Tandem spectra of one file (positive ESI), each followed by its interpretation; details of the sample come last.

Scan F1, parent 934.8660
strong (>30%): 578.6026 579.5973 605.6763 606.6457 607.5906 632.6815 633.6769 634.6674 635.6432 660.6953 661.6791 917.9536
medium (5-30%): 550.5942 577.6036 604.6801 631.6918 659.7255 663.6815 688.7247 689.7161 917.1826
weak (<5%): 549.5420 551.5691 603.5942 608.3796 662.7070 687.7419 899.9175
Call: Ion formula probably C59H114NO6+. What was isolated is the M+2 isotope of that ion. Eluted at 73.4 min.

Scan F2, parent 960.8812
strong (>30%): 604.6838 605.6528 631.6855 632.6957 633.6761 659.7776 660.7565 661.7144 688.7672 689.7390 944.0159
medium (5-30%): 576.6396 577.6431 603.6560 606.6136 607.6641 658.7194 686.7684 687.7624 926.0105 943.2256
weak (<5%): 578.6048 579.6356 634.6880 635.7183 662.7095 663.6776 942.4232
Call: Ion formula probably C61H116NO6+. What was isolated is the M+2 isotope of that ion. Eluted at 73.4 min.

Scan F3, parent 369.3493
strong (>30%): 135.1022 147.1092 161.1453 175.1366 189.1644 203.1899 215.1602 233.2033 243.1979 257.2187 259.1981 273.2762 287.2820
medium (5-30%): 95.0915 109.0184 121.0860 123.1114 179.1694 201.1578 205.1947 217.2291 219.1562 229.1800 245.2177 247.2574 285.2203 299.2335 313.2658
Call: Composition C27H45+; not identified further. This scan alone may not settle the call. Much of the strong signal is not assigned to this ion. Eluted at 73.5 min.

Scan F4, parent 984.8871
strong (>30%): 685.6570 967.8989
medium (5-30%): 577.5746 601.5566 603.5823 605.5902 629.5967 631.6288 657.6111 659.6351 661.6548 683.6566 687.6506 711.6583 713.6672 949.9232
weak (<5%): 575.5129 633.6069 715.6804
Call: Ion formula probably C63H118NO6+. Eluted at 73.5 min.

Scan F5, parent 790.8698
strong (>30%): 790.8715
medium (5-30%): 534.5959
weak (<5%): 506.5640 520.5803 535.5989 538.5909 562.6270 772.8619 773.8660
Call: [M+H]+ of C54H111NO; a weak lead is N,N-dioctadecyloctadecan-1-amine oxide, CCCCCCCCCCCCCCCCCC[N+]([O-])(CCCCCCCCCCCCCCCCCC)CCCCCCCCCCCCCCCCCC or something close to it. Eluted at 73.5 min.
Possible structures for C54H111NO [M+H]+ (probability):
  60% N,N-dioctadecyloctadecan-1-amine oxide, CCCCCCCCCCCCCCCCCC[N+]([O-])(CCCCCCCCCCCCCCCCCC)CCCCCCCCCCCCCCCCCC
  40% none of these
Annotated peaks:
  506.5640 C35H72N+
  520.5803 C36H74N+
  534.5959 C37H76N+
  538.5909 C36H76NO+
  562.6270 C39H80N+
  772.8619 C54H110N+ (loss of H2O)
  790.8715 precursor

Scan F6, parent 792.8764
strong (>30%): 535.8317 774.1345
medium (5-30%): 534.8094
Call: Ion formula probably C54H112NO+. What was isolated is the M+2 isotope of that ion. Eluted at 73.6 min.

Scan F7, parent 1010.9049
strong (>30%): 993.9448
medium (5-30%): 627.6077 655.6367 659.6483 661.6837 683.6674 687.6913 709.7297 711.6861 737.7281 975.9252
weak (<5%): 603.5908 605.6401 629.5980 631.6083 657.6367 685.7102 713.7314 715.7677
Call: Ion formula probably C65H120NO6+. Much of the strong signal is not assigned to this ion. Eluted at 73.6 min.

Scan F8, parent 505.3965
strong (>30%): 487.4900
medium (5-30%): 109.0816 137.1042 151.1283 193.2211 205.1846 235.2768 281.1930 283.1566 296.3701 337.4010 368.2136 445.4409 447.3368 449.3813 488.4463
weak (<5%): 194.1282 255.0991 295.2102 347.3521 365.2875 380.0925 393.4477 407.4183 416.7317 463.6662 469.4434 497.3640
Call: Ion formula probably C30H53N2O4+. This scan alone may not settle the call. Eluted at 73.7 min.

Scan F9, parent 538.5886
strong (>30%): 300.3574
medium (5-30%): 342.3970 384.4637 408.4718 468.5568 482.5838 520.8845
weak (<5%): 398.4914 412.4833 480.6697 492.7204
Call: Composition C36H76NO+; not identified further. This scan alone may not settle the call. Much of the strong signal is not assigned to this ion. Eluted at 73.7 min.

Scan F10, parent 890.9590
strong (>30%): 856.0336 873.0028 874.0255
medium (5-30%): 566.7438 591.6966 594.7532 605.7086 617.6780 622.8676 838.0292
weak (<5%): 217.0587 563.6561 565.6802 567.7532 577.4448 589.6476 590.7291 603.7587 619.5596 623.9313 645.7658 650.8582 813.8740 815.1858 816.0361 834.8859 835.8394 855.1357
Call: Ion formula probably C60H124NO2+. This scan alone may not settle the call. Much of the strong signal is not assigned to this ion. Eluted at 73.8 min.

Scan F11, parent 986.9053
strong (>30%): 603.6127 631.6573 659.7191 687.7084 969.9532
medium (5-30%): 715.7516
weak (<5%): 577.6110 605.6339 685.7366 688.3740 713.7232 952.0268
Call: Ion formula probably C63H120NO6+. Eluted at 73.8 min.

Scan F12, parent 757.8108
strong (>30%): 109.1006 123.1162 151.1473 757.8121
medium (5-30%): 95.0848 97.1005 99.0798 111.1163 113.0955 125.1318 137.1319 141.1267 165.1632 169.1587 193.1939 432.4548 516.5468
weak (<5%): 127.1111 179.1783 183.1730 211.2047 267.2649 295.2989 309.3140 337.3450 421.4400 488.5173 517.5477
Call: Tentative formulas, best first: C53H105O+ (score 0.83, explains 90%). The first would be C53H104O as [M+H]+. Assuming C53H105O+: fragments: 421.4400 C29H57O+, 337.3450 C23H45O+, 309.3140 C21H41O+, 295.2989 C20H39O+, 211.2047 C14H27O+, 193.1939 C14H25+, 183.1730 C12H23O+, 179.1783 C13H23+, 169.1587 C11H21O+, 165.1632 C12H21+, 151.1473 C11H19+, 141.1267 C9H17O+, 137.1319 C10H17+, 127.1111 C8H15O+, 125.1318 C9H17+, 123.1162 C9H15+, 113.0955 C7H13O+, 111.1163 C8H15+, 109.1006 C8H13+, 99.0798 C6H11O+, 97.1005 C7H13+, 95.0848 C7H11+. Eluted at 73.8 min.

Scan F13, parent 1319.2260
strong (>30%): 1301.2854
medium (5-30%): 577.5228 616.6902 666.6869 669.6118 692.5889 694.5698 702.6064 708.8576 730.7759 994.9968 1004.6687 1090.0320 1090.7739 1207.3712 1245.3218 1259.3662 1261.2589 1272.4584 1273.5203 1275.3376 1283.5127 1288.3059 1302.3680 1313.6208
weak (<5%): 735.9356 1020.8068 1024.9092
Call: Ion formula probably C90H160NO4+. Another ion of the same compound would help confirm this. Much of the strong signal is not assigned to this ion. Eluted at 73.9 min.

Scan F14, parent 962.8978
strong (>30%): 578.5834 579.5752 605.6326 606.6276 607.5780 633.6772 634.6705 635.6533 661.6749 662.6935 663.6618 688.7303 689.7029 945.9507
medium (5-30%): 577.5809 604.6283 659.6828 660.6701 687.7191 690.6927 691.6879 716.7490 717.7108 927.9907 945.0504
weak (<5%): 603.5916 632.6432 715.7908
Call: Ion formula probably C61H118NO6+. What was isolated is the M+2 isotope of that ion. Eluted at 73.9 min.

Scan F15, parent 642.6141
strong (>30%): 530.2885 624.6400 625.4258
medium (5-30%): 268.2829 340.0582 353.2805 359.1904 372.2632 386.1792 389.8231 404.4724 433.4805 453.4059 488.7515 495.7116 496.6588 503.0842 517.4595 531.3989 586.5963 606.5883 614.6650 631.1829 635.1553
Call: Ion formula probably C43H80NO2+. Eluted at 74.1 min.

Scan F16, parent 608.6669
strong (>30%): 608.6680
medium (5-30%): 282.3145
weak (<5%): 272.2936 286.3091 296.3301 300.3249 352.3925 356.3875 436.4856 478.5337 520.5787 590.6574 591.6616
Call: Ion formula probably C41H86NO+. This scan alone may not settle the call. Eluted at 74.4 min.
Annotated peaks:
  272.2936 C17H38NO+
  282.3145 C19H40N+
  286.3091 C18H40NO+
  296.3301 C20H42N+
  300.3249 C19H42NO+
  352.3925 C24H50N+
  356.3875 C23H50NO+
  436.4856 C30H62N+ (loss of C11H24O)
  478.5337 C33H68N+ (loss of C8H18O)
  520.5787 C36H74N+ (loss of C5H12O)
  590.6574 C41H84N+ (loss of H2O)
  608.6680 precursor

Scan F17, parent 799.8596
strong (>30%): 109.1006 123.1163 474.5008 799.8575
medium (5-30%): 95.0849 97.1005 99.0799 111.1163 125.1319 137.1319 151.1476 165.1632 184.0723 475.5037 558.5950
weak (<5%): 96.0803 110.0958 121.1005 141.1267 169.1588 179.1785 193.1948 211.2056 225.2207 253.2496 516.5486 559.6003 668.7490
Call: Small ions: 165.1632 C12H21+, 151.1476 C11H19+, 141.1267 C9H17O+, 137.1319 C10H17+, 125.1319 C9H17+, 123.1163 C9H15+, 121.1005 C9H13+, 111.1163 C8H15+, 110.0958 C7H12N+, 109.1006 C8H13+, 99.0799 C6H11O+, 97.1005 C7H13+, 96.0803 C6H10N+, 95.0849 C7H11+. Eluted at 74.6 min.

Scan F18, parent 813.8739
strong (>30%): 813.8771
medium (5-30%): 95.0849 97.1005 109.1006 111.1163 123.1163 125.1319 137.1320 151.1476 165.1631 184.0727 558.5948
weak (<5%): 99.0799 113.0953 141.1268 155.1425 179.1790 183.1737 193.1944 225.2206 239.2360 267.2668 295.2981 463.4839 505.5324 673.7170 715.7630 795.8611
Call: Small ions: 165.1631 C12H21+, 155.1425 C10H19O+, 151.1476 C11H19+, 141.1268 C9H17O+, 137.1320 C10H17+, 125.1319 C9H17+, 123.1163 C9H15+, 111.1163 C8H15+, 109.1006 C8H13+, 99.0799 C6H11O+, 97.1005 C7H13+, 95.0849 C7H11+. Eluted at 74.6 min.

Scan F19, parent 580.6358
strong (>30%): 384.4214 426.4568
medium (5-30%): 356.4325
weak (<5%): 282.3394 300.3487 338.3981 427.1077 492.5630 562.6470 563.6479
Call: Composition C39H82NO+; not identified further. This scan alone may not settle the call. Eluted at 74.7 min.

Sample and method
Organism or sample type: Homo sapiens
Mass spectrometer: LTQ Orbitrap Velos
Method: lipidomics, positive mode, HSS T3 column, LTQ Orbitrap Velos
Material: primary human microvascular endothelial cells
Time: 48 h
Treatment: icMERS-CoV infection
Extract: MPLEx chloroform phase (lipids)
Study: Primary human microvascular endothelial cells lipidome response to an icMERS (GNPS)
